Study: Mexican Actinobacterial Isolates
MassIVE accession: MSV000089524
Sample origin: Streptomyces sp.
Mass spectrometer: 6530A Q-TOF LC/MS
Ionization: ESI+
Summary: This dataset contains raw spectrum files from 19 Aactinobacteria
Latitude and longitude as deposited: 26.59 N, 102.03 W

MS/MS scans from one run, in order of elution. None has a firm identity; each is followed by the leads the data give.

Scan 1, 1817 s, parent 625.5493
mz 55.0563 intens 14; mz 70.0648 intens 90 <C4H8N+>; mz 74.0220 intens 30 <C2H4NO2+>; mz 109.1016 intens 20 <C8H13+>; mz 115.0848 intens 100 <C5H11N2O+>; mz 116.0630 intens 20; mz 311.2879 intens 17; mz 351.2977 intens 9 <C21H39N2O2+>; mz 352.2871 intens 6 <C21H38NO3+>
ID: Ion C37H73N2O5+, likely [M+H]+ of C37H72N2O5; structure open. Likely class: Carboxylic acids and derivatives. Estimated probability 0.78.
Structure candidates for C37H72N2O5 [M+H]+, most likely first: CCCCCCCCCCCCCCCC(=O)OC(CCCCCCCC)CCCCCCC(=O)NC(CCCN)C(=O)O: 0.22 | CCCCCCCCCCCCCCCC(=O)OC(CCCCCCCCCCCCC)CC(=O)NC(CCCN)C(=O)O: 0.10 | not listed: 0.68

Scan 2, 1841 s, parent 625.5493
mz 70.0649 intens 31 <C4H8N+>; mz 87.0929 intens 10 <C4H11N2+>; mz 107.0877 intens 19; mz 115.0850 intens 100 <C5H11N2O+>; mz 116.0650 intens 17; mz 351.2858 intens 18
ID: Tentative composition C37H73N2O5+. Estimated probability 0.59.
Structure candidates for C37H72N2O5 [M+H]+, most likely first: CCCCCCCCCCCCCCCC(=O)OC(CCCCCCCC)CCCCCCC(=O)NC(CCCN)C(=O)O: 0.10 | 5-amino-2-(9-decanoyloxydocosanoylamino)pentanoic acid, CCCCCCCCCCCCCC(CCCCCCCC(=O)NC(CCCN)C(=O)O)OC(=O)CCCCCCCCC: 0.06 | Ornithine-containing lipid, CC(C)CCCCCCCCCCCC(=O)OC(CCCCCCCCCCCC(C)C)CC(=O)NC(CCCN)C(=O)O: 0.05 | CCCCCCCCCCCCCCCCC(=O)OC(CCCCCCC)CCCCCCC(=O)NC(CCCN)C(=O)O: 0.05 | 5-amino-2-(9-undecanoyloxyhenicosanoylamino)pentanoic acid, CCCCCCCCCCCCC(CCCCCCCC(=O)NC(CCCN)C(=O)O)OC(=O)CCCCCCCCCC: 0.04 | not listed: 0.70

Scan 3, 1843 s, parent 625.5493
mz 70.0665 intens 100 <C4H8N+>; mz 83.0836 intens 23 <C6H11+>; mz 97.0781 intens 14; mz 115.0841 intens 75; mz 133.0916 intens 11; mz 140.0692 intens 12 <C7H10NO2+>; mz 194.1902 intens 13 <C13H24N+>; mz 351.2789 intens 4; mz 352.2788 intens 17
ID: Ion C37H73N2O5+, likely [M+H]+ of C37H72N2O5; structure open. Likely class: Carboxylic acids and derivatives. Estimated probability 0.95.
Structure candidates for C37H72N2O5 [M+H]+, most likely first: CCCCCCCCCCCCCCCC(=O)OC(CCCCCCCCCCCCC)CC(=O)NC(CCCN)C(=O)O: 0.16 | CCCCCCCCCCCCCCCC(=O)OC(CCCCCCCC)CCCCCCC(=O)NC(CCCN)C(=O)O: 0.12 | not listed: 0.72

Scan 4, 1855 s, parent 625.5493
mz 70.0661 intens 100 <C4H8N+>; mz 111.1102 intens 11; mz 115.0841 intens 92; mz 237.0987 intens 7; mz 347.2976 intens 5; mz 370.2815 intens 11; mz 562.3698 intens 4
ID: Ion C37H73N2O5+, likely [M+H]+ of C37H72N2O5; structure open. Likely class: Carboxylic acids and derivatives. A better scan would help confirm this. Estimated probability 0.93.
Structure candidates for C37H72N2O5 [M+H]+, most likely first: Ornithine-containing lipid, CC(C)CCCCCCCCCCCC(=O)OC(CCCCCCCCCCCC(C)C)CC(=O)NC(CCCN)C(=O)O: 0.12 | 5-amino-2-(9-decanoyloxydocosanoylamino)pentanoic acid, CCCCCCCCCCCCCC(CCCCCCCC(=O)NC(CCCN)C(=O)O)OC(=O)CCCCCCCCC: 0.03 | CCCCCCCCCCCCCCCC(=O)OC(CCCCCCCC)CCCCCCC(=O)NC(CCCN)C(=O)O: 0.03 | not listed: 0.82

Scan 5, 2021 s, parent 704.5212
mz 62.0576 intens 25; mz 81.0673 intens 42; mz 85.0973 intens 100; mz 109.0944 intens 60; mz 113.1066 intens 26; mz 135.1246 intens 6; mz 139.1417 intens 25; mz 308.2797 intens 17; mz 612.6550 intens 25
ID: The ion is C38H75NO8P+. A better scan would help confirm this. Some main peaks are unassigned, so the spectrum may be mixed.

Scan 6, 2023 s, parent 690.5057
mz 57.0691 intens 16 <C4H9+>; mz 67.0528 intens 12 <C5H7+>; mz 71.0873 intens 100 <C5H11+>; mz 81.0693 intens 26 <C6H9+>; mz 109.0951 intens 38; mz 177.1627 intens 53 <C13H21+>; mz 233.8884 intens 13; mz 234.0620 intens 10; mz 268.2672 intens 74; mz 325.2773 intens 46; mz 549.4620 intens 41 <C31H66O5P+>; mz 595.3708 intens 29
ID: Ion C37H73NO8P+, likely [M+H]+ of C37H72NO8P; structure open. A better scan would help confirm this. Estimated probability 0.93.

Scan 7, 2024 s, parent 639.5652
mz 70.0643 intens 35 <C4H8N+>; mz 81.1112 intens 10; mz 95.0841 intens 26 <C7H11+>; mz 97.0772 intens 12 <C5H9N2+>; mz 99.0647 intens 13; mz 115.0850 intens 100 <C5H11N2O+>; mz 116.0683 intens 6; mz 133.0993 intens 22 <C10H13+>; mz 233.2150 intens 22; mz 305.2986 intens 17; mz 305.3512 intens 4; mz 320.2918 intens 12 <C21H38NO+>
ID: Ion C38H75N2O5+, likely [M+H]+ of C38H74N2O5; structure open. Likely class: Carboxylic acids and derivatives. A better scan would help confirm this. Estimated probability 0.84.
Structure candidates for C38H74N2O5 [M+H]+, most likely first: 5-amino-2-(9-undecanoyloxydocosanoylamino)pentanoic acid, CCCCCCCCCCCCCC(CCCCCCCC(=O)NC(CCCN)C(=O)O)OC(=O)CCCCCCCCCC: 0.10 | CCCCCCCCCCCCCCCC(=O)OC(CCCCCCCCCCCCCC)CC(=O)NC(CCCN)C(=O)O: 0.05 | 5-amino-2-(9-decanoyloxytricosanoylamino)pentanoic acid, CCCCCCCCCCCCCCC(CCCCCCCC(=O)NC(CCCN)C(=O)O)OC(=O)CCCCCCCCC: 0.04 | CCCCCCCCCCCCCC(=O)OC(CCCCCCCCCC)CCCCCCCC(=O)NC(CCCN)C(=O)O: 0.03 | not listed: 0.78

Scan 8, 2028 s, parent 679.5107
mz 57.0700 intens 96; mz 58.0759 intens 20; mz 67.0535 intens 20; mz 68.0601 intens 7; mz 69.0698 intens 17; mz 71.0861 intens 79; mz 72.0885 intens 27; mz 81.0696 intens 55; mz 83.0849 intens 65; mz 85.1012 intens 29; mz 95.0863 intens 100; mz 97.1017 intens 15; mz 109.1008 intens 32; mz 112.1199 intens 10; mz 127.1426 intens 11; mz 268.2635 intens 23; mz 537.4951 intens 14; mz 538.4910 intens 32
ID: Lipid PE 31:0 (C36H72NO8P, [M+H]+); chains and positions are not fixed. What was isolated is the M+1 isotope of that ion. Estimated probability 0.92.
